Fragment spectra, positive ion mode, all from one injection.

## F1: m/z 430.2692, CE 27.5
strong (>30%): 160.0757 [C10H10NO+] 186.0914 [C12H12NO+] 187.0992 [C12H13NO+•] 430.2701 [precursor]
medium (5-30%): 218.1414 [C13H18N2O+•]
weak (<5%): 58.0659 170.0965 174.0913 217.1335 [C13H17N2O+]
-> Best ion formula, uncertain: C24H36N3O4+.

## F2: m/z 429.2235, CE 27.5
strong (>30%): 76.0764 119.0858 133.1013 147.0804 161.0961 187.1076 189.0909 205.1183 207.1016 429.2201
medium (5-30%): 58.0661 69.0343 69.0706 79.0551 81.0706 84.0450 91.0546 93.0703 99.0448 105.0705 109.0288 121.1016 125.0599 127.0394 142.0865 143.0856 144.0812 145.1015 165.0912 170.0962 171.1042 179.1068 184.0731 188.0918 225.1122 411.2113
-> Formula candidates: C20H33N2O8+ (91% of fragment height). If right, neutral C20H32N2O8, [M+H]+. If C20H33N2O8+: assigned ions: 225.1122 C12H17O4+, 207.1016 C12H15O3+, 205.1183 C8H17N2O4+, 189.0909 C12H13O2+, 188.0918 C8H14NO4+, 187.1076 C8H15N2O3+, 179.1068 C11H15O2+, 170.0962 C12H12N+, 165.0912 C10H13O2+, 161.0961 C11H13O+, 147.0804 C10H11O+, 145.1015 C11H13+, 144.0812 C10H10N+, 143.0856 C11H11+, 142.0865 C7H12NO2+, 133.1013 C10H13+, 127.0394 C6H7O3+, 125.0599 C7H9O2+, 121.1016 C9H13+, 119.0858 C9H11+, 109.0288 C6H5O2+, 105.0705 C8H9+, 99.0448 C5H7O2+, 93.0703 C7H9+, 91.0546 C7H7+, 84.0450 C4H6NO+, 81.0706 C6H9+, 79.0551 C6H7+, 76.0764 C3H10NO+, 69.0706 C5H9+, 69.0343 C4H5O+, 58.0661 C3H8N+. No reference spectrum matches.

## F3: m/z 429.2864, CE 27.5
strong (>30%): 170.0964 [C12H12N+] 429.2863 [precursor]
medium (5-30%): 144.0809 [C10H10N+] 171.1041 [C12H13N+•] 202.1466 [C13H18N2+•]
weak (<5%): 70.0656 72.0815 150.0773 163.0385 181.0493 201.1389 [C13H17N2+]
-> Best ion formula, uncertain: C24H37N4O3+.

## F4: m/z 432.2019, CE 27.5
strong (>30%): 373.1282 [C20H21O7+ loss of C3H9N] 432.2011 [precursor]
medium (5-30%): 137.0598 [C8H9O2+] 253.0858 [C16H13O3+] 269.0804 [C16H13O4+] 281.0806 299.0914 [C17H15O5+] 301.1070 [C17H17O5+]
weak (<5%): 70.0658 72.0814 86.0972 115.0543 143.0490 163.0391 167.0708 [C9H11O3+] 175.0755 209.0598 221.0593 237.0914 241.0863 249.0545 273.1114 283.0956 285.0758 286.0837
-> Best ion formula, uncertain: C23H30NO7+.

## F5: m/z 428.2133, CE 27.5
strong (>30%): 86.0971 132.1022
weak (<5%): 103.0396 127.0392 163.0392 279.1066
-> By mass alone: 132.1022 C6H14NO2+, 86.0971 C5H12N+. Possible markers: 86.0971 (leucine or isoleucine immonium). Formula candidates: C17H34NO11+ (94% of fragment height). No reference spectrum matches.

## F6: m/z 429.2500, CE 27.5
strong (>30%): 170.0965 [C12H12N+] 171.1043 [C12H13N+•] 429.2501 [precursor]
medium (5-30%): 144.0809 [C10H10N+] 201.1388 [C13H17N2+] 202.1466 [C13H18N2+•]
weak (<5%): 158.0965
-> Best ion formula, uncertain: C23H33N4O4+.

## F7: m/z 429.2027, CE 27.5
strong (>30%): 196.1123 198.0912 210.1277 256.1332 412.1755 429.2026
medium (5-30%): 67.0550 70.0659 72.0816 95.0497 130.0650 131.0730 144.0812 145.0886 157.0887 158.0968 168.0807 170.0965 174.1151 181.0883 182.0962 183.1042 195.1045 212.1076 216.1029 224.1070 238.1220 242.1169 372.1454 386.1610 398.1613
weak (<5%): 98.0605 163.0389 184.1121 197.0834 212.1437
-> Losses from the precursor: NH3 to 412.1755, CH5N to 398.1613. Formula candidates: C23H29N2O6+ (89% of fragment height). If C23H29N2O6+: peaks explained: 412.1755 C23H26NO6+, 398.1613 C22H24NO6+, 386.1610 C21H24NO6+, 372.1454 C20H22NO6+, 256.1332 C16H18NO2+, 224.1070 C15H14NO+, 216.1029 C13H14NO2+, 212.1076 C14H14NO+, 210.1277 C15H16N+, 198.0912 C13H12NO+, 196.1123 C14H14N+, 182.0962 C13H12N+, 170.0965 C12H12N+, 168.0807 C12H10N+, 158.0968 C11H12N+, 144.0812 C10H10N+, 130.0650 C9H8N+, 95.0497 C6H7O+, 72.0816 C4H10N+, 70.0659 C4H8N+, 67.0550 C5H7+. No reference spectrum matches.

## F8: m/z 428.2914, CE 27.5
strong (>30%): 170.0965 [C12H12N+] 428.2904 [precursor]
medium (5-30%): 70.0660 [C4H8N+] 144.0810 [C10H10N+] 171.1042 [C12H13N+•] 201.1389 [C13H17N2+] 202.1465 [C13H18N2+•]
weak (<5%): 72.0816 130.0862 158.0965 272.2090
-> Best ion formula, uncertain: C25H38N3O3+.

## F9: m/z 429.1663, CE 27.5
strong (>30%): 72.0816 [C4H10N+] 98.0606 [C5H8NO+] 115.0870 [C5H11N2O+] 187.0391 [C11H7O3+] 295.0603 [C17H11O5+] 411.1548 [C22H23N2O6+ loss of H2O] 429.1642 [precursor]
medium (5-30%): 55.0550 [C4H7+] 70.0660 [C4H8N+] 84.0811 [C5H10N+] 86.0967 [C5H12N+] 89.1081 [C4H13N2+] 110.0713 143.0488 [C10H7O+] 161.0597 [C10H9O2+] 163.0389 [C9H7O3+] 177.0541 [C10H9O3+] 205.0492 [C11H9O4+] 223.0756 [C15H11O2+] 233.0602 [C16H9O2+] 242.0439 249.0544 [C16H9O3+] 251.0704 [C16H11O3+] 269.0812 [C16H13O4+] 277.0501 279.0656 [C17H11O4+] 297.0739 385.1758 [C21H25N2O5+ loss of CO2] 394.1291 [C22H20NO6+ loss of H2O + NH3] 412.1385 [C22H22NO7+ loss of NH3]
weak (<5%): 84.0449 85.0288 [C4H5O2+] 123.0441 203.0343 232.0598 323.0532
-> Ion C22H25N2O7+, likely [M+H]+ of C22H24N2O7; structure open.

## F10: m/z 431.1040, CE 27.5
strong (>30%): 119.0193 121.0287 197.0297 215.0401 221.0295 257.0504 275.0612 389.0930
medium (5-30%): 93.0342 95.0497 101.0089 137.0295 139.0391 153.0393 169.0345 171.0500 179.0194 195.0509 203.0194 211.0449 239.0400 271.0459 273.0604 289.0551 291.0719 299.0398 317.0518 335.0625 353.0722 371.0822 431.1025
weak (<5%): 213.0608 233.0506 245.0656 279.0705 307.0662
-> Losses from the precursor: C2H2O to 389.0930, C2H4O2 to 371.0822. Formula candidates: C14H23O15+ (90% of fragment height). If C14H23O15+: fragment formulas: 389.0930 C12H21O14+, 371.0822 C12H19O13+, 353.0722 C12H17O12+, 335.0625 C12H15O11+, 317.0518 C12H13O10+, 307.0662 C11H15O10+, 299.0398 C12H11O9+, 291.0719 C11H15O9+, 289.0551 C11H13O9+, 275.0612 C7H15O11+, 273.0604 C11H13O8+, 271.0459 C11H11O8+, 257.0504 C7H13O10+, 245.0656 C10H13O7+, 239.0400 C7H11O9+, 233.0506 C5H13O10+, 221.0295 C7H9O8+, 215.0401 C5H11O9+, 213.0608 C6H13O8+, 211.0449 C6H11O8+, 203.0194 C7H7O7+, 197.0297 C5H9O8+, 195.0509 C6H11O7+, 179.0194 C5H7O7+, 171.0500 C4H11O7+, 169.0345 C4H9O7+, 153.0393 C4H9O6+, 139.0391 C7H7O3+, 121.0287 C7H5O2+, 95.0497 C6H7O+, 93.0342 C6H5O+. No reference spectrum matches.

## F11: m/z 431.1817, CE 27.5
strong (>30%): 163.0389 [C9H7O3+] 431.1798 [precursor]
medium (5-30%): 72.0816 [C4H10N+] 135.0441 [C8H7O2+] 139.0390 [C7H7O3+] 145.0284 [C9H5O2+] 177.0546 [C10H9O3+] 181.0495 [C9H9O4+] 343.0807 [C18H15O7+ loss of C4H12N2]
weak (<5%): 70.0660 84.0818 98.0606 107.0493 111.0446 136.0611 137.0597 233.1044 297.0751 343.1178 414.1519
-> Best ion formula, uncertain: C22H27N2O7+.

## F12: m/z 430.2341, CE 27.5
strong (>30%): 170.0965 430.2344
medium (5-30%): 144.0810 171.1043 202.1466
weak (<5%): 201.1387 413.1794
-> Formula candidates: C23H32N3O5+ (94% of fragment height). If right, neutral C23H31N3O5, [M+H]+. If C23H32N3O5+: peaks explained: 201.1387 C13H17N2+, 170.0965 C12H12N+, 144.0810 C10H10N+. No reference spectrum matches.

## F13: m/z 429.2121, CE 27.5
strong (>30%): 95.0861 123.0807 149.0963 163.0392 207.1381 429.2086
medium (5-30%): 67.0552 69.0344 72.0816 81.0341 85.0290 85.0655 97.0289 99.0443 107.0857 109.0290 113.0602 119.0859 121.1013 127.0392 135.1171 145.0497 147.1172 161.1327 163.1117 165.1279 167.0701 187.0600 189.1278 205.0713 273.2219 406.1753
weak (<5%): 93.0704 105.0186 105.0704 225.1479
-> By mass alone: 165.1279 C11H17O+, 163.1117 C11H15O+, 161.1327 C12H17+, 149.0963 C10H13O+, 147.1172 C11H15+, 145.0497 C6H9O4+, 135.1171 C10H15+, 127.0392 C6H7O3+, 123.0807 C8H11O+, 121.1013 C9H13+, 119.0859 C9H11+, 113.0602 C6H9O2+, 109.0290 C6H5O2+, 107.0857 C8H11+, 99.0443 C5H7O2+, 97.0289 C5H5O2+, 95.0861 C7H11+, 85.0655 C5H9O+, 85.0290 C4H5O2+, 81.0341 C5H5O+. No formula scored well. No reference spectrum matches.

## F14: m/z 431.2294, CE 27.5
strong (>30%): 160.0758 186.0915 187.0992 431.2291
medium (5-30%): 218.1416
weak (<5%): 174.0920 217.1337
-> Formula candidates: C22H31N4O5+ (100% of fragment height). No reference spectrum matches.

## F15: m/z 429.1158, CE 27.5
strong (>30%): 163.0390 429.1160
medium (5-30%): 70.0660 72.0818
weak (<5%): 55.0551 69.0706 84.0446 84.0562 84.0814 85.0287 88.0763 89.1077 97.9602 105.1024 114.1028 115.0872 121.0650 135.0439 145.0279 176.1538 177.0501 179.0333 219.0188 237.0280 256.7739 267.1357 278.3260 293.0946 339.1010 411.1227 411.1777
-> By mass alone: 88.0763 C4H10NO+, 85.0287 C4H5O2+, 84.0814 C5H10N+. No formula scored well. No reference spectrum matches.

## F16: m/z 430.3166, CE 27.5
strong (>30%): 67.0549 [C5H7+] 69.0705 [C5H9+] 79.0548 [C6H7+] 81.0706 [C6H9+] 91.0547 [C7H7+] 93.0705 [C7H9+] 119.0860 [C9H11+] 145.1012 [C11H13+] 159.1171 [C12H15+] 171.1166 [C13H15+] 203.1426 [C14H19O+] 285.2208 [C20H29O+] 295.1909 377.2672
medium (5-30%): 56.9569 90.9526 95.0862 [C7H11+] 105.0702 [C8H9+] 121.1015 [C9H13+] 133.1015 [C10H13+] 140.8479 143.0864 [C11H11+] 157.1008 [C12H13+] 179.1525 189.1289 303.2314 [C20H31O2+]
-> Best ion formula, uncertain: C23H44NO6+. This spectrum alone may not be enough to confirm it.

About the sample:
Source given for the study: Selaginella moellendorffii
Mass spectrometer: Q Exactive
Dataset: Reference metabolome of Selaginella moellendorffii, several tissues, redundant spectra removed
